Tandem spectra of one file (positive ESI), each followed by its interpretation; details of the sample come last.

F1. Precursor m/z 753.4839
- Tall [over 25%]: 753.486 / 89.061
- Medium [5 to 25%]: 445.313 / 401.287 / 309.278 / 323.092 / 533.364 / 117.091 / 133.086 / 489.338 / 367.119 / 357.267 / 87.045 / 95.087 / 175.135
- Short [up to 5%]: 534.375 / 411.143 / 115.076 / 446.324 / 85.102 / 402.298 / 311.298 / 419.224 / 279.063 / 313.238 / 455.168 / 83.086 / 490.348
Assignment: Fragments with one fitting formula: 117.091 C6H13O2+. Observed at 7.5 min.

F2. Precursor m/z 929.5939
- Tall [over 25%]: 929.593 [C44H91NaO16P+ precursor] / 89.060 [C4H9O2+]
- Medium [5 to 25%]: 533.365 [C26H54NaO9+] / 489.339 [C24H50NaO8+] / 445.313 [C22H46NaO7+] / 367.112 / 309.279 [C20H37O2+] / 577.389 / 411.139 / 133.086 / 323.087 [C10H21NaO8P+] / 401.287 [C20H42NaO6+] / 863.522 / 621.419 / 311.294 [C20H39O2+] / 665.444 [C32H66NaO12+] / 427.301 [C31H39O+] / 471.330 [C24H48NaO7+] / 490.353 / 87.045 / 534.381 / 331.178 / 287.151 / 383.283
- Short [up to 5%]: 357.267 / 81.071 / 95.087 / 515.362
Assignment: Ion formula probably C44H91NaO16P+. This ion alone may not settle the call. Observed at 7.7 min.

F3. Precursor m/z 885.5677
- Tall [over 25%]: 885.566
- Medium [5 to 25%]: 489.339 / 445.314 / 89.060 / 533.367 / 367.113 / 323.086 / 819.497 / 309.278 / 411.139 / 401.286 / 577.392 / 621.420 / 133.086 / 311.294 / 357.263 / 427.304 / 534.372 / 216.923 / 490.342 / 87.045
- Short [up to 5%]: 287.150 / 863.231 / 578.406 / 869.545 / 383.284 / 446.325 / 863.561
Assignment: Fragments with one fitting formula: 89.060 C4H9O2+. Often a marker: 89.060 (polyethylene glycol unit); isomers are possible. Observed at 7.7 min.

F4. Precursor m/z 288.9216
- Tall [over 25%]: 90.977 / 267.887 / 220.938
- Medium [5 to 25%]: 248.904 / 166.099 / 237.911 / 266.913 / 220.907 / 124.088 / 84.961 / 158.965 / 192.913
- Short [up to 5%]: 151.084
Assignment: Reads as inorganic or metal-containing ion. Observed at 9.0 min.

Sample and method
Listed for the study as a whole: Homo sapiens, environmental samples
Mass spectrometer: Orbitrap (Q-Exactive)
Study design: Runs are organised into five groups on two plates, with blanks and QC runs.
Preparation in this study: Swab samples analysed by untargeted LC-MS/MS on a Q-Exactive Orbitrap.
Material: swab
